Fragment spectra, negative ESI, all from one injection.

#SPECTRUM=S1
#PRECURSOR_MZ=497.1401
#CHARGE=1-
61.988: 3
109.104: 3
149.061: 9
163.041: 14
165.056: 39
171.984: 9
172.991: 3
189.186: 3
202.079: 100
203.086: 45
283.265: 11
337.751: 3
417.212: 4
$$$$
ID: Best ion formula, uncertain: C24H26NaO10-. Another ion of the same compound would help confirm this. (p = 0.61). Elutes at 1.4 min. Energy setting: 30.
Peak formulas, by exact mass: m/z 165.056 C9H9O3-; m/z 163.041 C9H7O3-; m/z 149.061 C9H9O2-

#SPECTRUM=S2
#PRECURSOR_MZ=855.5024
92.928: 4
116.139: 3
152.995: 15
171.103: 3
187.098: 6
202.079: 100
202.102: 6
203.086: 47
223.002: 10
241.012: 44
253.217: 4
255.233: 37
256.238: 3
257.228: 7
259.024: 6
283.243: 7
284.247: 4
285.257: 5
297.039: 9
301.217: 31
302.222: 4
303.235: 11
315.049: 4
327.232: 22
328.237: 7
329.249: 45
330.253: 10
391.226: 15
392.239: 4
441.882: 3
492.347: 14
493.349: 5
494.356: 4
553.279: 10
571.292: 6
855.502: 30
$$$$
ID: Likely the lipid PI 34:2 (C43H79O13P, [M+Na-2H]-). Another ion of the same compound would help confirm this. (p = 0.88). Elutes at 1.4 min. Energy setting: 30.
Peak formulas, by exact mass: m/z 855.502 precursor; m/z 553.279 C25H46O11P-; m/z 492.347 C29H48O6-•; m/z 329.249 C22H33O2-; m/z 327.232 C22H31O2-; m/z 301.217 C20H29O2-; m/z 297.039 C16H9O6-; m/z 283.243 C21H31-; m/z 257.228 C19H29-; m/z 255.233 C16H31O2-; m/z 253.217 C16H29O2-; m/z 187.098 C9H15O4-

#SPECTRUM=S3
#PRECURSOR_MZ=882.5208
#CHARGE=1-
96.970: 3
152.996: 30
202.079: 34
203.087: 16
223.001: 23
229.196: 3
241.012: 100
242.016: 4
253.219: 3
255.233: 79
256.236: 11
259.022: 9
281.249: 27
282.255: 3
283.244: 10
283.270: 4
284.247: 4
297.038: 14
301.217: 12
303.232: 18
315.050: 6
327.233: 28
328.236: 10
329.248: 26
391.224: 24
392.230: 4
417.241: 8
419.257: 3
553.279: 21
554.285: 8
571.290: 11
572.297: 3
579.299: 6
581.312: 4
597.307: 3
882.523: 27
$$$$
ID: [M-H]- of PI 38:6, C47H79O13P. What was isolated is the M+1 isotope of that ion. (p = 0.92). Elutes at 1.4 min. Energy setting: 30.

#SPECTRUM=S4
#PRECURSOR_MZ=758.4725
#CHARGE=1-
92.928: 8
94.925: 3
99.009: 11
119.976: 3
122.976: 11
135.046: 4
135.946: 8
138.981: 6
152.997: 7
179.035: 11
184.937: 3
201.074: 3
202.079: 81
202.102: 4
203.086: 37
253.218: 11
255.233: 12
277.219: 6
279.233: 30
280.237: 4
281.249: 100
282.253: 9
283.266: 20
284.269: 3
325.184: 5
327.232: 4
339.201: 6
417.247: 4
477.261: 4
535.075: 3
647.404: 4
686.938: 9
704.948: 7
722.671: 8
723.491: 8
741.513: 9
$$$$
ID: Tentatively the lipid PE 36:5 (C41H72NO8P, [M+Na-2H]-). Another ion of the same compound would help confirm this. (p = 0.65). Elutes at 1.4 min. Energy setting: 30.
Peak formulas, by exact mass: m/z 647.404 C35H61NaO7P-; m/z 281.249 C18H33O2-; m/z 279.233 C18H31O2-; m/z 255.233 C16H31O2-; m/z 179.035 C9H7O4-; m/z 99.009 C4H3O3-

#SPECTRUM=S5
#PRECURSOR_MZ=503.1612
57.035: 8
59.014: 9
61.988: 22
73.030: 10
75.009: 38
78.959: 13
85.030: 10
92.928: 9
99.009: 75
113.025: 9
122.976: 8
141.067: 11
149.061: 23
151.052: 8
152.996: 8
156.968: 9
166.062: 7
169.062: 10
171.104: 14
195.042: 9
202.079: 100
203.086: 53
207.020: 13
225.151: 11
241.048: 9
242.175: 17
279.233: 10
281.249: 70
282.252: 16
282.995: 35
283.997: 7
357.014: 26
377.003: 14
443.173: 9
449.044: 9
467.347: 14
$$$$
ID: Best ion formula, uncertain: C18H31O16-. (p = 0.80) The spectrum may be mixed. Elutes at 1.4 min. Energy setting: 30.
Peak formulas, by exact mass: m/z 282.995 C7H7O12-; m/z 149.061 C9H9O2-; m/z 113.025 C5H5O3-; m/z 99.009 C4H3O3-; m/z 85.030 C4H5O2-; m/z 75.009 C2H3O3-; m/z 73.030 C3H5O2-; m/z 59.014 C2H3O2-; m/z 57.035 C3H5O-

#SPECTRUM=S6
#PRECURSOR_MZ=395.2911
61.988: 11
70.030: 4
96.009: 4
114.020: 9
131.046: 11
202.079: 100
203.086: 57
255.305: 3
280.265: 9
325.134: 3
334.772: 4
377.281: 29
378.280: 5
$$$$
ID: Best ion formula, uncertain: C22H39N2O4-. (p = 0.63). Elutes at 1.4 min. Energy setting: 30.
Peak formulas, by exact mass: m/z 377.281 C22H37N2O3-; m/z 280.265 C18H34NO-; m/z 131.046 C4H7N2O3-; m/z 114.020 C4H4NO3-; m/z 70.030 C3H4NO-

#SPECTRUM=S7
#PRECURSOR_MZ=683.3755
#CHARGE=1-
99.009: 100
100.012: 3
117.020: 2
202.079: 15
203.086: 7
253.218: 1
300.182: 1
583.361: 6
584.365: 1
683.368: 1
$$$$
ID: Formula candidates: C34H55N2O12- (89% of fragment height). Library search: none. Elutes at 1.4 min. Energy setting: 30.

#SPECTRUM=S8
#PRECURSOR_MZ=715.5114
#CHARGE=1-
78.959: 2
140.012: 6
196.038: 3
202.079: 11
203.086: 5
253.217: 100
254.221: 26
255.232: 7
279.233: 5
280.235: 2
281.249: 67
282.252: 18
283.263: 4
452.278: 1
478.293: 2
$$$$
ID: [M-H]- of PE 34:2, C39H74NO8P. What was isolated is the M+1 isotope of that ion. (p = 0.91). Elutes at 1.4 min. Energy setting: 30.

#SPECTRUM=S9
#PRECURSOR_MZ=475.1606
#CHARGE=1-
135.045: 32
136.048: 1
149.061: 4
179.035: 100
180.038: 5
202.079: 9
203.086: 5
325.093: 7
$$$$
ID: C24H27O10-; most likely C24H28O10 as [M-H]-. No structure assigned. (p = 0.86). Elutes at 1.4 min. Energy setting: 30.
Peak formulas, by exact mass: m/z 325.093 C15H17O8-; m/z 179.035 C9H7O4-; m/z 149.061 C9H9O2-; m/z 135.045 C8H7O2-

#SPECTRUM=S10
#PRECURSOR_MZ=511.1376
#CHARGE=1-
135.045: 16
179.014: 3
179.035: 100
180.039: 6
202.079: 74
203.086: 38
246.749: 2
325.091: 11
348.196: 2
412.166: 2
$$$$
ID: C24H28ClO10-; most likely C24H28O10 as [M+Cl]-. No structure assigned. Another ion of the same compound would help confirm this. (p = 0.80). Elutes at 1.4 min. Energy setting: 30.
Peak formulas, by exact mass: m/z 179.035 C9H7O4-; m/z 135.045 C8H7O2-

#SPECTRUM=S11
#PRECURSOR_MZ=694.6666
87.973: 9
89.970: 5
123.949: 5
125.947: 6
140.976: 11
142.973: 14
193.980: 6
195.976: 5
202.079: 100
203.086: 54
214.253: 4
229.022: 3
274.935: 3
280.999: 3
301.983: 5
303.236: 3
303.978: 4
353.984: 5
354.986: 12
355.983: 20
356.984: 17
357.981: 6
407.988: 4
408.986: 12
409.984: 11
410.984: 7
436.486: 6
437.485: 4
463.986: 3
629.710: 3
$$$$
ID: Likely inorganic or metal-containing ion. (p = 0.80) The spectrum may be mixed. Elutes at 1.4 min. Energy setting: 30.

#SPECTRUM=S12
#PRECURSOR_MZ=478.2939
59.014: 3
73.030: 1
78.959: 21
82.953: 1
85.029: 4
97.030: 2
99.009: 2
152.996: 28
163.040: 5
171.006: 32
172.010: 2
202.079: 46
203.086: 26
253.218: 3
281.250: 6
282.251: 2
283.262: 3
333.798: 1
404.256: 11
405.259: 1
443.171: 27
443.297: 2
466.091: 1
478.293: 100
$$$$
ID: Best ion formula, uncertain: C23H45NO7P-. (p = 0.54). Elutes at 1.4 min. Energy setting: 30.
Peak formulas, by exact mass: m/z 478.293 precursor; m/z 404.256 C20H39NO5P-; m/z 253.218 C16H29O2-; m/z 171.006 C3H8O6P-; m/z 163.040 C9H7O3-; m/z 152.996 C3H6O5P-; m/z 99.009 C4H3O3-; m/z 85.029 C4H5O2-; m/z 78.959 O3P-; m/z 59.014 C2H3O2-

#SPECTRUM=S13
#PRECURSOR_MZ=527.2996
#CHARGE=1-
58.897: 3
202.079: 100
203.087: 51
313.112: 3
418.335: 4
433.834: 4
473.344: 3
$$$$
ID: Formula candidates: C24H48O10P- (66% of fragment height). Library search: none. Elutes at 1.4 min. Energy setting: 30.

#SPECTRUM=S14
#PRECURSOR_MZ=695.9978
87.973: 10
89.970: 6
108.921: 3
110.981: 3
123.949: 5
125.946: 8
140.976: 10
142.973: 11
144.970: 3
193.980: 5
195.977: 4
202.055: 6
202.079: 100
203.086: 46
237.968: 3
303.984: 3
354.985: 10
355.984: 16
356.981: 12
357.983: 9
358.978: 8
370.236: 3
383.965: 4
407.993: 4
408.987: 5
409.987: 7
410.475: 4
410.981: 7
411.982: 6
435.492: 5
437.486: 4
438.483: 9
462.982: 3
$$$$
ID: Likely inorganic or metal-containing ion. (p = 0.80) The spectrum may be mixed. Elutes at 1.4 min. Energy setting: 30.

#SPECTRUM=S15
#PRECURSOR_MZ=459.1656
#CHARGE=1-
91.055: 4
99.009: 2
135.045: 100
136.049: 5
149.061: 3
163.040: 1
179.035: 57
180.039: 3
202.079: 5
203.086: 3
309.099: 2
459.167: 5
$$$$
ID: Best ion formula, uncertain: C24H27O9-. (p = 0.58). Elutes at 1.4 min. Energy setting: 30.
Peak formulas, by exact mass: m/z 459.167 precursor; m/z 179.035 C9H7O4-; m/z 135.045 C8H7O2-

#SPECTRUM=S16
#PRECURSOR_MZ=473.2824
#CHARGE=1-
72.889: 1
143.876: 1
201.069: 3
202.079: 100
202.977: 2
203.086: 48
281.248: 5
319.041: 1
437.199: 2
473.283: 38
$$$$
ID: Formula candidates: C28H42O4P- (77% of fragment height). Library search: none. Elutes at 1.5 min. Energy setting: 30.

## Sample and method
MS platform: Thermo Orbitrap Exploris 120
Preparation in this study: Cells scraped in cold 80% methanol, sonicated, dried under nitrogen, reconstituted; HILIC (BEH Amide) negative-mode Orbitrap Exploris 120, m/z 70-1050, MS2 HCD; pooled QC injected every 10 runs.
This injection: run type: pooled QC; material: Tumor cells; chromatography: HILIC; ACQUITY UPLC BEH Amide (150 x 2.1 mm, 1.7 μm)
Data set: Comparative Untargeted Metabolomics of TIGAR-Knockout and Control HT29 CL.16E Cells
Accession: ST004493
